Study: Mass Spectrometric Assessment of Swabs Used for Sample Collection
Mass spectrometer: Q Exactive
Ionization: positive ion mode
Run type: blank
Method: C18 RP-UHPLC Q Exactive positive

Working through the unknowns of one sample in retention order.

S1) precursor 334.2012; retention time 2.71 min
334.2019/100 <C19H28NO4+ precursor>;316.1913/53 <C19H26NO3+ (loss of H2O)>;172.1336/31 <C9H18NO2+>;278.1753/11 <C16H24NO3+ (loss of C3H4O)>;154.1230/10 <C9H16NO+>;298.1806/7 <C19H24NO2+ (loss of 2 H2O)>;272.1655/5 <C17H22NO2+ (loss of C2H6O2)>;288.1966/4 <C18H26NO2+ (loss of CH2O2)>;260.1646/4 <C16H22NO2+ (loss of C3H6O2)>;317.1943/4;109.1010/4 <C8H13+>;248.1653/4 <C15H22NO2+ (loss of C4H6O2)>;120.0579/3;85.0286/3 <C4H5O2+>;127.0395/3 <C6H7O3+>;99.0440/2 <C5H7O2+>;230.1547/2 <C15H20NO+>;273.1728/2;167.0708/2 <C9H11O3+>
ID: Tentatively Drotebanol, COc1ccc2c(c1OC)C13CCN(C)C(C2)C1(O)CCC(O)C3 (C19H27NO4, [M+H]+).
Candidates for C19H27NO4 [M+H]+, with the chance of each: Drotebanol, COc1ccc2c(c1OC)C13CCN(C)C(C2)C1(O)CCC(O)C3, p=0.59 | Methiosetin, CC(O)C1C(=O)C(=C(O)C2C(C)C=CC3CCCCC32)C(=O)N1C, p=0.08 | not listed, p=0.33

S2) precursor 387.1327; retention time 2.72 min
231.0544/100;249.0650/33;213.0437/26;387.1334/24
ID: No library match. Candidate ion formulas, none certain: C15H23N4O6S+ (score 0.13, explains 100%).

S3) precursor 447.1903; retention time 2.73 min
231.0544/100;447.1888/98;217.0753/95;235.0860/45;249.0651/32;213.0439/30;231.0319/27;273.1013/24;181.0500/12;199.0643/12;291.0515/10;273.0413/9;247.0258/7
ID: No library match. Candidate ion formulas, none certain: C18H31N4O7S+ (score 0.09, explains 100%).
